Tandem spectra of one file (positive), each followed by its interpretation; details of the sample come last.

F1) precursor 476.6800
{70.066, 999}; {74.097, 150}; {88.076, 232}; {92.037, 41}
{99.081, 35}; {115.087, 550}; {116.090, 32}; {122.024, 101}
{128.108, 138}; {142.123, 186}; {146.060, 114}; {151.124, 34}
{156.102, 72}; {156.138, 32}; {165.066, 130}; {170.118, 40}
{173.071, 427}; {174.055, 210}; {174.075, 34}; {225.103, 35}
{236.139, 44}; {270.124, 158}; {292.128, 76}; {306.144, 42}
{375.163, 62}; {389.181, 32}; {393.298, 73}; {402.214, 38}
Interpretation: Low-mass fragments fit 128.108 C7H14NO+, 115.087 C5H11N2O+, 88.076 C4H10NO+, 74.097 C4H12N+, 70.066 C4H8N+. Commonly read as 70.066 (proline immonium), though other structures fit. No confident formula. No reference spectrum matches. Eluted at 11.7 min.

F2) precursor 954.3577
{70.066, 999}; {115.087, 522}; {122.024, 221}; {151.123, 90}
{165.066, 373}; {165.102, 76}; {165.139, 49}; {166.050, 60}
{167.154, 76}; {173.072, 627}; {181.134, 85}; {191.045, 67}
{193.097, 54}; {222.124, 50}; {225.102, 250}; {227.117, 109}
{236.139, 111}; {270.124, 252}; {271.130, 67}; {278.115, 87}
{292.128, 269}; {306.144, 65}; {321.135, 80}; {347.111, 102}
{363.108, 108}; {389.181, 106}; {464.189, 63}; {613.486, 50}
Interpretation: Low-mass fragments fit 167.154 C10H19N2+, 151.123 C9H15N2+, 115.087 C5H11N2O+, 70.066 C4H8N+. Commonly read as 70.066 (proline immonium), though other structures fit. No confident formula. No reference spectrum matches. Eluted at 11.7 min.

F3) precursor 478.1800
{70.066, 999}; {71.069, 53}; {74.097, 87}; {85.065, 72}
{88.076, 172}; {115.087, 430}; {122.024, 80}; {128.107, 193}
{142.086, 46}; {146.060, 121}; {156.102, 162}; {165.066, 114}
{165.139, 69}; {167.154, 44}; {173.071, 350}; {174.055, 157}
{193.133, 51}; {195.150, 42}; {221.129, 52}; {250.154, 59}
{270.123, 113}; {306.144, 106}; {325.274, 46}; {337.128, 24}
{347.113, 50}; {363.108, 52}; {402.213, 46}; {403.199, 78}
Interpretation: Low-mass fragments fit 165.139 C10H17N2+, 156.102 C8H14NO2+, 128.107 C7H14NO+, 115.087 C5H11N2O+, 88.076 C4H10NO+, 85.065 C5H9O+, 74.097 C4H12N+, 70.066 C4H8N+. Commonly read as 70.066 (proline immonium), though other structures fit. Formula candidates: C20H29N3NaO9+, score 0.15. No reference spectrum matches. Eluted at 11.7 min.

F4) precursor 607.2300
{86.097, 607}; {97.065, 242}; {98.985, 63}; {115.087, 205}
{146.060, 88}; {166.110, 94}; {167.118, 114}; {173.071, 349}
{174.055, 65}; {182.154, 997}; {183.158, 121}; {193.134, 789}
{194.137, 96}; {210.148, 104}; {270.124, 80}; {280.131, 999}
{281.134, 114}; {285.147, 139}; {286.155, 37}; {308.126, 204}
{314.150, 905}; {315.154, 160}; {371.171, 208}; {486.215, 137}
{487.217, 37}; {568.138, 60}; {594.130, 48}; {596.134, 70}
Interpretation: Low-mass fragments fit 115.087 C5H11N2O+, 97.065 C6H9O+, 86.097 C5H12N+. Commonly read as 86.097 (leucine or isoleucine immonium), though other structures fit. No confident formula. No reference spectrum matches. Eluted at 11.8 min.

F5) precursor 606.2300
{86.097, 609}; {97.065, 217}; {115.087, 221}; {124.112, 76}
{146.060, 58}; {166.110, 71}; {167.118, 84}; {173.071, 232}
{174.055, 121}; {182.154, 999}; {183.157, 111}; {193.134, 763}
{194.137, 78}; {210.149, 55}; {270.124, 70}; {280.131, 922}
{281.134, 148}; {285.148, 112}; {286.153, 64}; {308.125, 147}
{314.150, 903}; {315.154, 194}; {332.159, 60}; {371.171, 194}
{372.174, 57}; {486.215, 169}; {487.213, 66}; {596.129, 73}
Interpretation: Low-mass fragments fit 124.112 C8H14N+, 115.087 C5H11N2O+, 97.065 C6H9O+, 86.097 C5H12N+. Commonly read as 86.097 (leucine or isoleucine immonium), though other structures fit. Formula candidates: C28H36N3O12+, score 0.22. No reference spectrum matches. Eluted at 11.8 min.

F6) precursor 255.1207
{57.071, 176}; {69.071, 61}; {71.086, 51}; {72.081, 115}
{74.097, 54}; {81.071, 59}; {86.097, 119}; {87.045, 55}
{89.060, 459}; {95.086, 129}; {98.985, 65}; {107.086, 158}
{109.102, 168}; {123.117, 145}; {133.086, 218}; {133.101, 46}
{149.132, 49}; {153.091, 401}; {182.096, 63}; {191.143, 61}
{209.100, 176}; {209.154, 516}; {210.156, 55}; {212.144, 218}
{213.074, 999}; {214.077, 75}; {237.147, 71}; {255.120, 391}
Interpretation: Losses from the precursor: C3H6 to 213.074. Low-mass fragments fit 123.117 C9H15+, 109.102 C8H13+, 95.086 C7H11+, 89.060 C4H9O2+, 87.045 C4H7O2+, 86.097 C5H12N+, 81.071 C6H9+, 74.097 C4H12N+, 72.081 C4H10N+, 71.086 C5H11+, 69.071 C5H9+. Commonly read as 89.060 (polyethylene glycol unit), though other structures fit. No confident formula. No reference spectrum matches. Eluted at 11.8 min.

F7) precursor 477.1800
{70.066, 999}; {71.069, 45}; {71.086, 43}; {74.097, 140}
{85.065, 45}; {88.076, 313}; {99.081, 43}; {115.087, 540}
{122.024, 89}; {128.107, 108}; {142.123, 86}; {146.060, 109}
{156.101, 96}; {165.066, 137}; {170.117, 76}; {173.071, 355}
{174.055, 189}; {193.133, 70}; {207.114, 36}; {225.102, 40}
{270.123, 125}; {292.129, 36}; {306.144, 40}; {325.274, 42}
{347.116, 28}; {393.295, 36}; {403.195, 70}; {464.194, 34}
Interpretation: Low-mass fragments fit 115.087 C5H11N2O+, 88.076 C4H10NO+, 74.097 C4H12N+, 70.066 C4H8N+. Commonly read as 70.066 (proline immonium), though other structures fit. No confident formula. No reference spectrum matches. Eluted at 11.8 min.

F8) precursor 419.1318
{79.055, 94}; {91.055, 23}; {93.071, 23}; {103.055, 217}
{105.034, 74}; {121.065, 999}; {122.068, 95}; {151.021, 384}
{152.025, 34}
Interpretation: Low-mass fragments fit 121.065 C8H9O+, 103.055 C8H7+, 79.055 C6H7+. No confident formula. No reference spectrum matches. Eluted at 11.8 min.

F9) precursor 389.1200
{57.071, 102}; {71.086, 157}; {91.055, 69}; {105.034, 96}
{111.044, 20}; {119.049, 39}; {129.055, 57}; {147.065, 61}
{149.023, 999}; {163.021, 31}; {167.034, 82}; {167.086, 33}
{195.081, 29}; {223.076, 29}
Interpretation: Low-mass fragments fit 129.055 C6H9O3+, 91.055 C7H7+, 71.086 C5H11+, 57.071 C4H9+. No confident formula. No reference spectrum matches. Eluted at 11.8 min.

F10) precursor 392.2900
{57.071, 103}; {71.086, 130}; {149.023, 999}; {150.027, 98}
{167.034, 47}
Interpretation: Low-mass fragments fit 71.086 C5H11+, 57.071 C4H9+. No confident formula. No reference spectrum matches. Eluted at 11.8 min.

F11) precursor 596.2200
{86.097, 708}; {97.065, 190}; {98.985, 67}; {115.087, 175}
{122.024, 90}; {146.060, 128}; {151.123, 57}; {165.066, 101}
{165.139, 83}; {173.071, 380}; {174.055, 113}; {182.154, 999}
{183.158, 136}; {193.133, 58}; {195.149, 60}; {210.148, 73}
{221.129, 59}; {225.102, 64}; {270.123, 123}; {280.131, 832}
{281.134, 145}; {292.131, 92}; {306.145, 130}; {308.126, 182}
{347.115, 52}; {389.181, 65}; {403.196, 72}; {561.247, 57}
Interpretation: Low-mass fragments fit 165.139 C10H17N2+, 151.123 C9H15N2+, 115.087 C5H11N2O+, 97.065 C6H9O+, 86.097 C5H12N+. Commonly read as 86.097 (leucine or isoleucine immonium), though other structures fit. No confident formula. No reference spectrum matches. Eluted at 11.9 min.

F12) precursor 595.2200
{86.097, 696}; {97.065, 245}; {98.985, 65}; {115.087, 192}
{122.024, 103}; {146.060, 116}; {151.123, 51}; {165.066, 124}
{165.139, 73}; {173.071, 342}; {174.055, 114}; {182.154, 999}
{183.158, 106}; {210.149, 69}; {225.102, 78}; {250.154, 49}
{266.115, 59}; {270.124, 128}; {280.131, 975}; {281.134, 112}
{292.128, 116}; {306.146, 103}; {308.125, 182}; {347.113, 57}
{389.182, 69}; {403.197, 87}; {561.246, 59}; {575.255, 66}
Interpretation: Low-mass fragments fit 165.139 C10H17N2+, 151.123 C9H15N2+, 115.087 C5H11N2O+, 97.065 C6H9O+, 86.097 C5H12N+. Commonly read as 86.097 (leucine or isoleucine immonium), though other structures fit. No confident formula. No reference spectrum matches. Eluted at 11.9 min.

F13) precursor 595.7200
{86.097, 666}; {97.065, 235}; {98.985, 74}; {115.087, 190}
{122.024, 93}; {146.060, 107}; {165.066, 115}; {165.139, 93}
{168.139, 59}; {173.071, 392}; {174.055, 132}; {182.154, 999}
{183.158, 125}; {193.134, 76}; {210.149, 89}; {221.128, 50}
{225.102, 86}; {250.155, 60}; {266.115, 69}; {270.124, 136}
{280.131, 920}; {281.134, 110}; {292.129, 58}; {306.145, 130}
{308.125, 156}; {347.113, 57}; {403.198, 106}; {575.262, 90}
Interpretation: Low-mass fragments fit 165.139 C10H17N2+, 115.087 C5H11N2O+, 97.065 C6H9O+, 86.097 C5H12N+. Commonly read as 86.097 (leucine or isoleucine immonium), though other structures fit. No confident formula. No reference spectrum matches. Eluted at 11.9 min.

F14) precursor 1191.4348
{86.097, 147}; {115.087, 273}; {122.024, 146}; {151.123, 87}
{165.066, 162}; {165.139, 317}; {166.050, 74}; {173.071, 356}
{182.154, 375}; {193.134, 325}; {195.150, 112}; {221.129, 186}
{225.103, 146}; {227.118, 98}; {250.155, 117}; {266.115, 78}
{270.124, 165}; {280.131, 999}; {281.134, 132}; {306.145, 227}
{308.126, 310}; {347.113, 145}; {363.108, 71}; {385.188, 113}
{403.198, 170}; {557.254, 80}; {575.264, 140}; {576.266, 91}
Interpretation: Low-mass fragments fit 165.139 C10H17N2+, 151.123 C9H15N2+, 115.087 C5H11N2O+, 86.097 C5H12N+. No confident formula. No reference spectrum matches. Eluted at 11.9 min.

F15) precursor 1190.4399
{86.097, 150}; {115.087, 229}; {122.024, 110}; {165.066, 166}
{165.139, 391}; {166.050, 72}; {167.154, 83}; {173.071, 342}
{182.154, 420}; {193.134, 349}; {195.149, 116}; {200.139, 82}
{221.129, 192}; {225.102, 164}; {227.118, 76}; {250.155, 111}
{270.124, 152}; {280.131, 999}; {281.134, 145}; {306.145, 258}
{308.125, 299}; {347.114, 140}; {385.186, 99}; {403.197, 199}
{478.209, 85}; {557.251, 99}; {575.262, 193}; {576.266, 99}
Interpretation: Low-mass fragments fit 167.154 C10H19N2+, 165.139 C10H17N2+, 115.087 C5H11N2O+, 86.097 C5H12N+. No confident formula. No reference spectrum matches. Eluted at 11.9 min.

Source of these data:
Sample origin: Theonella swinhoei
Acquired on: Q Exactive
Sample: strain: yellow chemotype; material: whole sponge
Title: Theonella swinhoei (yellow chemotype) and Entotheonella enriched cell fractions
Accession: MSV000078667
